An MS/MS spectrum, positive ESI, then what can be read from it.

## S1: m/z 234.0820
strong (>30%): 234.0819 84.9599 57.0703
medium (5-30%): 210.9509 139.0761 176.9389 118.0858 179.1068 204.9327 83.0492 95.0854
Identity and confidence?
Ion formula probably C11H14NaO4+. What was isolated is the M+1 isotope of that ion. Retention 60 s.

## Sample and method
Organism or sample type: Homo sapiens
Acquired on: Q Exactive
Time: day 7
Material: oral cavity swab
Method: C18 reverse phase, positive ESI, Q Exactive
Extract: ethanol-water (9:1)
